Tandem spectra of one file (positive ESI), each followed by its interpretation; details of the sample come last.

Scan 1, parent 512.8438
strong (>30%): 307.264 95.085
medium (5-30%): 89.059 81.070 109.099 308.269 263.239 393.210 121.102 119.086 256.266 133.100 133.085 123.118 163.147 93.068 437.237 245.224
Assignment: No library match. No formula scored well. By mass alone: 163.147 C12H19+, 133.100 C10H13+, 133.085 C6H13O3+, 95.085 C7H11+, 89.059 C4H9O2+. Possible markers: 89.059 (polyethylene glycol unit). Elutes at 8.0 min.

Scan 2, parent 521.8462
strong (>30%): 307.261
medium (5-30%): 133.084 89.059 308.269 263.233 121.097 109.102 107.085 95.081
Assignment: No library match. No formula scored well. By mass alone: 107.085 C8H11+, 89.059 C4H9O2+. Possible markers: 89.059 (polyethylene glycol unit). Elutes at 6.8 min.

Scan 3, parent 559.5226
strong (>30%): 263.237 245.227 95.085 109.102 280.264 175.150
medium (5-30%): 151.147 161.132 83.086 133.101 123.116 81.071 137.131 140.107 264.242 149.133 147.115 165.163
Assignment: Tentative composition C36H67N2O2+. Another ion of the same compound would help confirm this. Elutes at 7.6 min.

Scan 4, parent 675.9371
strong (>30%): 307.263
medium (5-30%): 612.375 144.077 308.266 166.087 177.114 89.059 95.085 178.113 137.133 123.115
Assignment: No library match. No formula scored well. By mass alone: 95.085 C7H11+, 89.059 C4H9O2+. Elutes at 6.8 min.

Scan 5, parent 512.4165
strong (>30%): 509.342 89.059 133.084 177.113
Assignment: Tentative composition C26H58NO8+. Elutes at 7.4 min.
Peak assignments: m/z 89.059 C4H9O2+; m/z 133.084 C6H13O3+; m/z 177.113 C11H15NO+•

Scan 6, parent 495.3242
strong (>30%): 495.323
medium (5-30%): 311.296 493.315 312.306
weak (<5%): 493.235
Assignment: Tentative composition C30H48KO3+. Elutes at 8.8 min.

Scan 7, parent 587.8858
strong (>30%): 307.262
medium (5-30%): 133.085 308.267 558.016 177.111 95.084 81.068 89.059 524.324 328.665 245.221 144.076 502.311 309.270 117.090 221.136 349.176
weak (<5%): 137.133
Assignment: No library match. No formula scored well. By mass alone: 144.076 C5H10N3O2+, 133.085 C6H13O3+, 89.059 C4H9O2+. Possible markers: 133.085 (polyethylene glycol unit). Elutes at 6.8 min.

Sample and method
Source given for the study: Marine Sediment
Acquired on: impact
Sample metadata: extract: 50% methanol; material: marine reef sediment; method: C18 RP-UHPLC, positive mode, Bruker maXis Impact
Data set: SEED Sediment Samples Dec 2018
